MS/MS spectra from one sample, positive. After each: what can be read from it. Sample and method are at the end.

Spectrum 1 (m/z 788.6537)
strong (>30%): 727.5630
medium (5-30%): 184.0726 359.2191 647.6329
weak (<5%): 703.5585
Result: Ion formula probably C45H91NO7P+. It comes off at 530 s.

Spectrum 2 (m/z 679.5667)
strong (>30%): 369.3519 [C27H45+] 383.3310 [C27H43O+]
medium (5-30%): 293.2109 [C18H29O3+] 365.3177 [C27H41+] 679.5604 [C45H75O4+ (precursor)]
weak (<5%): 311.2213 [C18H31O4+] 383.1909
Result: Ion formula probably C45H75O4+. It comes off at 532 s.

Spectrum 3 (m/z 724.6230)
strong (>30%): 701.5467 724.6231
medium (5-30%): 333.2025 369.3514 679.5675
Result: C47H82NO4+; most likely C47H78O4 as [M+NH4]+. No structure assigned. Much of the strong signal is not assigned to this ion. It comes off at 532 s.

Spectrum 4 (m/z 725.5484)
strong (>30%): 725.5477 [C47H74NaO4+ (precursor)]
medium (5-30%): 357.2030 [C20H30NaO4+] 701.5475
weak (<5%): 88.1135 333.2050 335.1314 369.3518 370.3552 371.3569 638.6459 664.4587 707.4971 723.2347
Result: Ion formula probably C47H74NaO4+. A better scan would help confirm this. It comes off at 532 s.

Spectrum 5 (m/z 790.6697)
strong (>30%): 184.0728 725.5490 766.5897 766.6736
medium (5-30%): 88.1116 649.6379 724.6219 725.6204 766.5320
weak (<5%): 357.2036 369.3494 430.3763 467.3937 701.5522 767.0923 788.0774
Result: Ion formula probably C45H93NO7P+. It comes off at 533 s.

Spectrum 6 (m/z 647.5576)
strong (>30%): 607.5656 647.5572 [C39H76NaO5+ (precursor)]
medium (5-30%): 341.3047 [C21H41O3+] 612.5966
weak (<5%): 332.3209 360.3510 391.2818 [C22H40NaO4+] 515.4153 642.5988 642.6331
Result: Ion formula probably C39H76NaO5+. It comes off at 535 s.

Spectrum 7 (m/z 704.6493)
strong (>30%): 664.6603 [C43H86NO3+ (loss of HNaO)] 672.6248 [C42H83NNaO3+ (loss of CH4O)] 682.6689 704.6534 [C43H87NNaO4+ (precursor)]
medium (5-30%): 369.3501
weak (<5%): 184.0718 282.2776 300.2908 370.3501 [C26H44N+] 383.3147 646.6394 646.6710
Result: A weak lead: Cer 43:0;O3, C43H87NO4, [M+Na]+. Another ion of the same compound would help confirm this. It comes off at 536 s.

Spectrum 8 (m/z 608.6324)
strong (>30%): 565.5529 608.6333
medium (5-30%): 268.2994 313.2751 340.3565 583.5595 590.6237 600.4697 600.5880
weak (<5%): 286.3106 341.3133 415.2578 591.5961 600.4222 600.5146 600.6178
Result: C40H82NO2+; most likely C40H81NO2 as [M+H]+. No structure assigned. It comes off at 539 s.

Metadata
Source: Mus musculus
Study design: Mouse dams were fed control, Mediterranean or Western high-fat diets, with or without bisphenol A, before and during pregnancy and lactation. Offspring were weaned onto control diet and their plasma was profiled by untargeted LC-MS at 10 months. The study asks whether prenatal diet affects metabolic programming.
Sample metadata: treatment: maternal Mediterranean diet plus BPA; material: plasma; time: 10 months
Study: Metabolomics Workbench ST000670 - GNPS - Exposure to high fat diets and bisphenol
